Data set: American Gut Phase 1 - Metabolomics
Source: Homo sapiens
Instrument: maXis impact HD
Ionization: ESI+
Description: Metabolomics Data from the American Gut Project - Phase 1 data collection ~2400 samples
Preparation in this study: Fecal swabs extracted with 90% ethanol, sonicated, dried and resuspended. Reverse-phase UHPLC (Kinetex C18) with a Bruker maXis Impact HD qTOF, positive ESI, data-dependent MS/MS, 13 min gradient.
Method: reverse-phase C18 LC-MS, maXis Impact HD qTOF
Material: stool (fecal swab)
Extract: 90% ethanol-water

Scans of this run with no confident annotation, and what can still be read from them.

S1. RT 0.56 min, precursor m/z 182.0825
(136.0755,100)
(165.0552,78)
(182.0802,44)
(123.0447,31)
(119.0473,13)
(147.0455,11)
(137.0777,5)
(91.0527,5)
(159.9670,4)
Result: Neutral losses: NH3 to 165.0552, H2O + NH3 to 147.0455. By mass alone: 123.0447 C7H7O2+.

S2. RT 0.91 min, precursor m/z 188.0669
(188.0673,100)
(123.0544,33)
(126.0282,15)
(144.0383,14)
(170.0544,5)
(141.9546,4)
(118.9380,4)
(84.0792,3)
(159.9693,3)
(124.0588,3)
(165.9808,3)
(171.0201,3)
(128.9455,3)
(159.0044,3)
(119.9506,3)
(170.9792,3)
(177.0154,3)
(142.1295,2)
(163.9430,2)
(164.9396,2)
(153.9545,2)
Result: Ion formula probably C6H10N3O4+.

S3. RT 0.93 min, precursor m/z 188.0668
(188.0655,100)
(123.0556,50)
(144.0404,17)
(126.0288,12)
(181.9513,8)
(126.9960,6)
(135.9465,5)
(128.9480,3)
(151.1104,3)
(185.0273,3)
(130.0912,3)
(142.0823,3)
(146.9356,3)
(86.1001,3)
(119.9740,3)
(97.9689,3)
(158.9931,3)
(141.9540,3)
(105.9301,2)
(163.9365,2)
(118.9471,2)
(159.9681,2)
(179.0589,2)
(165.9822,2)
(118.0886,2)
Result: Ion formula probably C6H10N3O4+.

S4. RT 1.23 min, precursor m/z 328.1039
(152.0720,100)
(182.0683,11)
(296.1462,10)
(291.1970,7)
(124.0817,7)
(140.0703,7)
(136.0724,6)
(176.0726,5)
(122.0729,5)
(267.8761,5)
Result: The ion is C14H18NO8+. A better scan would help confirm this.

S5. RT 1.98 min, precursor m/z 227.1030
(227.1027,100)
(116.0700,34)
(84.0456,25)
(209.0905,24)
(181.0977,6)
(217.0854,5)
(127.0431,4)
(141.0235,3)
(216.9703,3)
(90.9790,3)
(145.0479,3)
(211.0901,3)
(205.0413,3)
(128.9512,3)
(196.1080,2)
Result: Tentatively PyroGlu-Pro, O=C1CCC(C(=O)N2CCCC2C(=O)O)N1 or a related isomer (C10H14N2O4, [M+H]+). Class: Carboxylic acids and derivatives. A better scan would help confirm this.
Ranked candidates for C10H14N2O4 [M+H]+: PyroGlu-Pro, O=C1CCC(C(=O)N2CCCC2C(=O)O)N1, p=18%; CC1=NC(C(=O)N2CCCC2C(=O)O)CO1, p=5%; other, p=77%
Assigned peaks: 116.0700: C5H10NO2+; 181.0977: C9H13N2O2+ (loss of CH2O2); 209.0905: C10H13N2O3+ (loss of H2O); 227.1027: C10H15N2O4+ (precursor)

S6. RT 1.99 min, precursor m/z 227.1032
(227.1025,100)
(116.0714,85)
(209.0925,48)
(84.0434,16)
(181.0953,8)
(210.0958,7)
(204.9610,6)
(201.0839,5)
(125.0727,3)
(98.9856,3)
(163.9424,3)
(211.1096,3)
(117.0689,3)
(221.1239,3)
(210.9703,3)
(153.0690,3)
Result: Tentatively PyroGlu-Pro, O=C1CCC(C(=O)N2CCCC2C(=O)O)N1 or a related isomer (C10H14N2O4, [M+H]+). Class: Carboxylic acids and derivatives. A better scan would help confirm this.
Ranked candidates for C10H14N2O4 [M+H]+: PyroGlu-Pro, O=C1CCC(C(=O)N2CCCC2C(=O)O)N1, p=18%; CC1=NC(C(=O)N2CCCC2C(=O)O)CO1, p=5%; other, p=77%
Assigned peaks: 84.0434: C4H6NO+; 116.0714: C5H10NO2+; 209.0925: C10H13N2O3+ (loss of H2O); 227.1025: C10H15N2O4+ (precursor)

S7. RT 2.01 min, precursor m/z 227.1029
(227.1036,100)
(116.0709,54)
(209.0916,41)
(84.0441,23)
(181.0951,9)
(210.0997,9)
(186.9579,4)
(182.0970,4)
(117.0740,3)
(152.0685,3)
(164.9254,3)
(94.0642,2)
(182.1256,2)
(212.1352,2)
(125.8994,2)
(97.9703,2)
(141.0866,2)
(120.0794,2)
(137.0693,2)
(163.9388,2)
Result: Tentatively PyroGlu-Pro, O=C1CCC(C(=O)N2CCCC2C(=O)O)N1 or a related isomer (C10H14N2O4, [M+H]+). Class: Carboxylic acids and derivatives. A better scan would help confirm this.
Ranked candidates for C10H14N2O4 [M+H]+: PyroGlu-Pro, O=C1CCC(C(=O)N2CCCC2C(=O)O)N1, p=18%; CC1=NC(C(=O)N2CCCC2C(=O)O)CO1, p=5%; other, p=77%
Assigned peaks: 84.0441: C4H6NO+; 94.0642: C6H8N+; 116.0709: C5H10NO2+; 209.0916: C10H13N2O3+ (loss of H2O); 210.0997: C10H14N2O3+•; 227.1036: C10H15N2O4+ (precursor)

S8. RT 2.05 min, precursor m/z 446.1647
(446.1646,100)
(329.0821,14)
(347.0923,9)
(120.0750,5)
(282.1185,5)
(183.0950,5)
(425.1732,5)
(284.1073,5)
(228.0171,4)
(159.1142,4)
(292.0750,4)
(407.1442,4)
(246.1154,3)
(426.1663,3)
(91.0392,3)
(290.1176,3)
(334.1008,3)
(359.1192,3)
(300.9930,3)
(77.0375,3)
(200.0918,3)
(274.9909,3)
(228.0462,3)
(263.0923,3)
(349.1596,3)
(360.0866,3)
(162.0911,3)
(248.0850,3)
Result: By mass alone: 91.0392 C3H7O3+.

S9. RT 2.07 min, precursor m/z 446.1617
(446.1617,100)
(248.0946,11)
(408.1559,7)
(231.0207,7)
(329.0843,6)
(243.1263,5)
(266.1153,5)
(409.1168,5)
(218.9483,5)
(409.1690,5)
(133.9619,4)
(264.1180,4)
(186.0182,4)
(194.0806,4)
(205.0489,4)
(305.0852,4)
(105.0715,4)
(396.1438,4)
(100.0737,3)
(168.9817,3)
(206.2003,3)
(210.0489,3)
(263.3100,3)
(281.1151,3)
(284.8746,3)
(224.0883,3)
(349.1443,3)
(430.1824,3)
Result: Unassigned.

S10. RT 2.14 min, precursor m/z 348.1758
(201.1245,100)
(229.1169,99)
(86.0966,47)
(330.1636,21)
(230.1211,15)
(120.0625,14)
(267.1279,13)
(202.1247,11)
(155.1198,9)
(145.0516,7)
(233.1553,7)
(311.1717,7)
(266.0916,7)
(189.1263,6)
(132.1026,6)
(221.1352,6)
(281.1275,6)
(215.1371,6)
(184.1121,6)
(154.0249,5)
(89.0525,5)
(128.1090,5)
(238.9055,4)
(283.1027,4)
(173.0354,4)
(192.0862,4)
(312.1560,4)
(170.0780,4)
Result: Ion formula probably C14H26N3O7+.
Ranked candidates for C14H25N3O7 [M+H]+: Ile-Asp-Thr, CCC(C)C(N)C(=O)NC(CC(=O)O)C(=O)NC(C(=O)O)C(C)O, p=14%; Asp-Ile-Thr, CCC(C)C(NC(=O)C(N)CC(=O)O)C(=O)NC(C(=O)O)C(C)O, p=9%; Asp-Leu-Thr, CC(C)CC(NC(=O)C(N)CC(=O)O)C(=O)NC(C(=O)O)C(C)O, p=7%; other, p=70%
Assigned peaks: 86.0966: C5H12N+; 132.1026: C6H14NO2+; 154.0249: C5H4N3O3+; 184.1121: C13H14N+; 189.1263: C13H17O+; 201.1245: C12H15N3+•; 229.1169: C10H17N2O4+; 330.1636: C14H24N3O6+ (loss of H2O)

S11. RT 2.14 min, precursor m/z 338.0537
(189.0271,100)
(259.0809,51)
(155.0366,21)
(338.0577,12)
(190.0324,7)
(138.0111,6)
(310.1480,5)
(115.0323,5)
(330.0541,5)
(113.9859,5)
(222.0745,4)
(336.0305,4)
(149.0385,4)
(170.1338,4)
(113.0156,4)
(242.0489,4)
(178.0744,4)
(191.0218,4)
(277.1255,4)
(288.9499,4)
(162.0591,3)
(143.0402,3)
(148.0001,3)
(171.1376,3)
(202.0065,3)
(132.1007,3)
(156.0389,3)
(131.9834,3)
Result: [M+H]+ of C8H15N7O2S3; best candidate, uncertain: famotidine, NC(N)=Nc1nc(CSCCC(N)=NS(N)(=O)=O)cs1. Class: Azoles. A better scan would help confirm this.
Ranked candidates for C8H15N7O2S3 [M+H]+: famotidine, NC(N)=Nc1nc(CSCCC(N)=NS(N)(=O)=O)cs1, p=52%; NOS(=O)N=C(N)CCSCc1csc(N=C(N)N)n1, p=3%; other, p=45%
Assigned peaks: 115.0323: C4H7N2S+; 138.0111: C5H4N3S+

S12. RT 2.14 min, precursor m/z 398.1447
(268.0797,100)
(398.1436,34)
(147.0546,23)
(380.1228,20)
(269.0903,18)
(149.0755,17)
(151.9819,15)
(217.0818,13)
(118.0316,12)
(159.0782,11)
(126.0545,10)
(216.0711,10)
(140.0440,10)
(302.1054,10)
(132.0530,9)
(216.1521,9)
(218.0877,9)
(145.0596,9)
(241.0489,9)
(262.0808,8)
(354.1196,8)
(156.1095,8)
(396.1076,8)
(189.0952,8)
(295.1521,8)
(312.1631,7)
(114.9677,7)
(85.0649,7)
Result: By mass alone: 145.0596 C5H9N2O3+, 85.0649 C5H9O+.

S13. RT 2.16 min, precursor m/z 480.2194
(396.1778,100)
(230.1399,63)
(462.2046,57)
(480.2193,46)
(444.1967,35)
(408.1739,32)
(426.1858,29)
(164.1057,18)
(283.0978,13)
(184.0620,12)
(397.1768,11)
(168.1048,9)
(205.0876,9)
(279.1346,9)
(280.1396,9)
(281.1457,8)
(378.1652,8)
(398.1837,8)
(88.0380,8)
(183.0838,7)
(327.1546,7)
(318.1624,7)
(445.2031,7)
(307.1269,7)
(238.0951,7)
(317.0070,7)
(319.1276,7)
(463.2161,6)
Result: Ion C19H34N3O11+, likely [M+H]+ of C19H33N3O11; structure open.
Ranked candidates for C19H33N3O11 [M+H]+: CC(C)CC(NCC(=O)C(O)C(O)C(O)CO)C(=O)NC(CC(=O)O)C(=O)NC(C)C(=O)O (in silico), p=12%; other, p=88%
Assigned peaks: 164.1057: C10H14NO+; 184.0620: C11H8N2O+•; 230.1399: C14H18N2O+•; 280.1396: C11H22NO7+; 319.1276: C16H19N2O5+; 327.1546: C15H23N2O6+; 378.1652: C18H24N3O6+; 396.1778: C18H26N3O7+ (loss of CH8O4); 408.1739: C19H26N3O7+ (loss of H8O4); 426.1858: C19H28N3O8+ (loss of 3 H2O); 444.1967: C19H30N3O9+ (loss of 2 H2O); 462.2046: C19H32N3O10+ (loss of H2O); 480.2193: C19H34N3O11+ (precursor)

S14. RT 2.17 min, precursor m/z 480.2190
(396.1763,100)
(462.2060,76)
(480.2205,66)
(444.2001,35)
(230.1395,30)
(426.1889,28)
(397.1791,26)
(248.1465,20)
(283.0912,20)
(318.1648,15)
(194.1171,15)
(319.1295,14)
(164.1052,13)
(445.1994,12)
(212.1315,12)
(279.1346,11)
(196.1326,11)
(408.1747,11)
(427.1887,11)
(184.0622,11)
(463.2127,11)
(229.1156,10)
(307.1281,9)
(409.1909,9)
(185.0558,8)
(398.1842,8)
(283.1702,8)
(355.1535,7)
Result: Ion C19H34N3O11+, likely [M+H]+ of C19H33N3O11; structure open.
Ranked candidates for C19H33N3O11 [M+H]+: CC(C)CC(NCC(=O)C(O)C(O)C(O)CO)C(=O)NC(CC(=O)O)C(=O)NC(C)C(=O)O (in silico), p=12%; other, p=88%
Assigned peaks: 184.0622: C11H8N2O+•; 185.0558: C7H9N2O4+; 194.1171: C11H16NO2+; 196.1326: C11H18NO2+; 212.1315: C14H16N2+•; 230.1395: C11H20NO4+; 318.1648: C13H24N3O6+; 319.1295: C16H19N2O5+; 396.1763: C18H26N3O7+ (loss of CH8O4); 408.1747: C19H26N3O7+ (loss of H8O4); 426.1889: C19H28N3O8+ (loss of 3 H2O); 462.2060: C19H32N3O10+ (loss of H2O); 463.2127: C19H33N3O10+•; 480.2205: C19H34N3O11+ (precursor)

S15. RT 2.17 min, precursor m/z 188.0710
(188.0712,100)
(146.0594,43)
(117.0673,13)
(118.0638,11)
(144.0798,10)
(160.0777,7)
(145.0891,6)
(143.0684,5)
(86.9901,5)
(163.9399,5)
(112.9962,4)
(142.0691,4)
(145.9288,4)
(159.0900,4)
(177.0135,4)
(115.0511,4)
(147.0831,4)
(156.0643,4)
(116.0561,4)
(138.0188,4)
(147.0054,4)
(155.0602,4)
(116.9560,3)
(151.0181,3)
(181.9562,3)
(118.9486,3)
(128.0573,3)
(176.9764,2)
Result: The ion is C11H10NO2+.

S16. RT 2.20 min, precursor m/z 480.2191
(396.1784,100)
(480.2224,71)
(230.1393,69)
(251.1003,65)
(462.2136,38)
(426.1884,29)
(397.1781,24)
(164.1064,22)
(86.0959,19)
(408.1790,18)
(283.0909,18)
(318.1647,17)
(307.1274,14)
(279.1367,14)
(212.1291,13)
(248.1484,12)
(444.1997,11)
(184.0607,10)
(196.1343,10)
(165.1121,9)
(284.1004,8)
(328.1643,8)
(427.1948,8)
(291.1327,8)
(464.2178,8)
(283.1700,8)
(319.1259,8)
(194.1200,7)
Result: Neutral losses: 3 H2O to 426.1884, C6H10O5 to 318.1647. By mass alone: 86.0959 C5H12N+. Commonly read as 86.0959 (leucine or isoleucine immonium), though other structures fit.

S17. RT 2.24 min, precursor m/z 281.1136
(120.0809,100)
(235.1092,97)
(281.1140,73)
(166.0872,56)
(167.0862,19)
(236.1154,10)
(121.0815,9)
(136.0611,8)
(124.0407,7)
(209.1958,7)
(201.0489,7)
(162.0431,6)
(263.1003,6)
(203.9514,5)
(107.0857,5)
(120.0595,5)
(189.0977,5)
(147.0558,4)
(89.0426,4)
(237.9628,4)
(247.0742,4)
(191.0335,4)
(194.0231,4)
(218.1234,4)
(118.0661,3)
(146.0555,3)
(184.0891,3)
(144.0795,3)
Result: The ion is C13H17N2O5+. A better scan would help confirm this.

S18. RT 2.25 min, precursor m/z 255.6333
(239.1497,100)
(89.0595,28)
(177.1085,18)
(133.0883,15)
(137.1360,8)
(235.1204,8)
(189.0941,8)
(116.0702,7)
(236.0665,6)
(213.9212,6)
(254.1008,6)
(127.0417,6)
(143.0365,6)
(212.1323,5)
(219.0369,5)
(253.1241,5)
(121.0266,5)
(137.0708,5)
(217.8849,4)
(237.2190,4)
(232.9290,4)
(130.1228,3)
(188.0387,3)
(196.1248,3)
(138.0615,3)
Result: No annotation.

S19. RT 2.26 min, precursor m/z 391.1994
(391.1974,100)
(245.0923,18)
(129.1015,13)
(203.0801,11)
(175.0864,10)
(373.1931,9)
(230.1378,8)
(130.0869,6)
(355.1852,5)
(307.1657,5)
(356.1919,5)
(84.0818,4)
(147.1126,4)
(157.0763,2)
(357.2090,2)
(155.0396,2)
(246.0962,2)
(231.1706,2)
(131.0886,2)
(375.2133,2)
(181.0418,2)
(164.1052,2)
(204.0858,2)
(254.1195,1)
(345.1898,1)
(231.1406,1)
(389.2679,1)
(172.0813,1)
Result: Ion C19H27N4O5+, likely [M+H]+ of C19H26N4O5; structure open.
Ranked candidates for C19H26N4O5 [M+H]+: NCCCCC(NC(=O)CC1NC(=O)C(Cc2ccccc2)NC1=O)C(=O)O (in silico), p=15%; other, p=85%
Assigned peaks: 129.1015: C6H13N2O+; 130.0869: C6H12NO2+; 147.1126: C6H15N2O2+; 157.0763: C10H9N2+; 175.0864: C10H11N2O+; 203.0801: C11H11N2O2+; 230.1378: C11H20NO4+; 231.1706: C11H23N2O3+; 245.0923: C13H13N2O3+; 307.1657: C16H23N2O4+ (loss of C3H4N2O); 345.1898: C18H25N4O3+ (loss of CH2O2); 391.1974: C19H27N4O5+ (precursor)
